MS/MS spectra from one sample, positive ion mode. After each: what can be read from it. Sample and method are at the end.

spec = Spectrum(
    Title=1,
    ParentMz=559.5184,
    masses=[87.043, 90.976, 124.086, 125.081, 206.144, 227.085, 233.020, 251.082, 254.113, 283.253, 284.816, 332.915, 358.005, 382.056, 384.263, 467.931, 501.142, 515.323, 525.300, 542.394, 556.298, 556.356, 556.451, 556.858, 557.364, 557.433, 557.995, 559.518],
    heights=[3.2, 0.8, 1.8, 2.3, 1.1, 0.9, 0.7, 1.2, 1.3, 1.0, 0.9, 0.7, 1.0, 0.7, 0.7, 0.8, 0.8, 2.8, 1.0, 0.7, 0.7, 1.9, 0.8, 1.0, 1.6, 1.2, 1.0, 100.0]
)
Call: Best ion formula, uncertain: C34H68N2NaO2+. This ion alone may not settle the call. Observed at 10.5 min.

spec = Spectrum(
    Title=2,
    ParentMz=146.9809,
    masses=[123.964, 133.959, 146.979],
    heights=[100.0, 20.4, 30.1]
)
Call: Likely inorganic or metal-containing ion. (p = 0.80). Observed at 10.4 min.

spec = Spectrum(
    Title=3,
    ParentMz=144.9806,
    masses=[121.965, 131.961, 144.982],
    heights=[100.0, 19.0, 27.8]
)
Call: Likely inorganic or metal-containing ion. (p = 0.80). Observed at 10.1 min.

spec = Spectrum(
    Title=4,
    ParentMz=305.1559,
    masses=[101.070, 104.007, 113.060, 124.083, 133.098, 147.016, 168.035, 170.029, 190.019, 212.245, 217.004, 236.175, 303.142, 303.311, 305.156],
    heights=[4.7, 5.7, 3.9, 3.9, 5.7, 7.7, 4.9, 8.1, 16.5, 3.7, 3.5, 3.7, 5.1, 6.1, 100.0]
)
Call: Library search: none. No confident formula. Low-mass fragments fit 113.060 C6H9O2+, 101.070 C4H9N2O+. Observed at 10.1 min.

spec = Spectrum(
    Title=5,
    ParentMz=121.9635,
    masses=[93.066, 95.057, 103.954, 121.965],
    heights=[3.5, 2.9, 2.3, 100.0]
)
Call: Likely inorganic or metal-containing ion. A better scan would help confirm this. (p = 0.63). Observed at 10.3 min.

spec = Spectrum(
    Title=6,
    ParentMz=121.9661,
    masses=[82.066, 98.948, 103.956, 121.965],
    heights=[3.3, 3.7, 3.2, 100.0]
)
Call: Likely inorganic or metal-containing ion. (p = 0.80). Observed at 10.4 min.

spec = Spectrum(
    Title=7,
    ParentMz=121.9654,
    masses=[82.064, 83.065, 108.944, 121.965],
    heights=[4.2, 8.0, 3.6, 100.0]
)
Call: Likely inorganic or metal-containing ion. A better scan would help confirm this. (p = 0.75). Observed at 10.5 min.

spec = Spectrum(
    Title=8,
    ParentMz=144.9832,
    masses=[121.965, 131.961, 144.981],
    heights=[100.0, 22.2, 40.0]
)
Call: Best ion formula, uncertain: C5H2N2NaS+. A better scan would help confirm this. Some main peaks are unassigned, so the spectrum may be mixed. Observed at 10.0 min.

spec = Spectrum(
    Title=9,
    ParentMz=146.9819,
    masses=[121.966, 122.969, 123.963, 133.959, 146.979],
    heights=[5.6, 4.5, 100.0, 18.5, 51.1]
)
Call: Likely inorganic or metal-containing ion. (p = 0.80). Observed at 10.3 min.

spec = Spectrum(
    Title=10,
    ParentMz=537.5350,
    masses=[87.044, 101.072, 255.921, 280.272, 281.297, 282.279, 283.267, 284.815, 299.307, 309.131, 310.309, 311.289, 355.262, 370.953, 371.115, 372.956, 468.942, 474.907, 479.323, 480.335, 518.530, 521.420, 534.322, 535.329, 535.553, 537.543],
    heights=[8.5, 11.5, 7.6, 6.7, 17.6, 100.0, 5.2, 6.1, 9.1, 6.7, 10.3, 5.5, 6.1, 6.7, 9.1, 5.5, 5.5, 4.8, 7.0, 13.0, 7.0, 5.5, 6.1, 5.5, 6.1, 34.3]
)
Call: Ion C34H69N2O2+, likely [M+H]+ of C34H68N2O2; structure open. (p = 0.79). Observed at 10.5 min.
Annotated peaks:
- 87.044 C4H7O2+
- 282.279 C18H36NO+
- 310.309 C20H40NO+
Ranked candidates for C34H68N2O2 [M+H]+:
- N-[2-(hexadecanoylamino)ethyl]hexadecanamide, CCCCCCCCCCCCCCCC(=O)NCCNC(=O)CCCCCCCCCCCCCCC, p=0.21
- 2-hexyl-N-[2-(2-hexyldecanoylamino)ethyl]decanamide, CCCCCCCCC(CCCCCC)C(=O)NCCNC(=O)C(CCCCCC)CCCCCCCC, p=0.04
- something else, p=0.75

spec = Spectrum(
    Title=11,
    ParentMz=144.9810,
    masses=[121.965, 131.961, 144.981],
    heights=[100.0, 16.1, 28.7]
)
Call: Likely inorganic or metal-containing ion. (p = 0.80). Observed at 10.1 min.

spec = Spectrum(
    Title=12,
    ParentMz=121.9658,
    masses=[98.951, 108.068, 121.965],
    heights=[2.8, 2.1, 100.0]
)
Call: Likely inorganic or metal-containing ion. A better scan would help confirm this. (p = 0.77). Observed at 10.4 min.

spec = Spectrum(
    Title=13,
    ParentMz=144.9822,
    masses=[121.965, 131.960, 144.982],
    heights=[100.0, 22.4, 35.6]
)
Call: Likely inorganic or metal-containing ion. (p = 0.80). Observed at 10.0 min.

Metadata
Species: Homo sapiens
Acquired on: maXis impact HD
Extract: 90% ethanol-water
Material: stool (fecal swab)
Method: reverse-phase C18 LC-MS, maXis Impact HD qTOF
Study: American Gut Phase 1 - Metabolomics
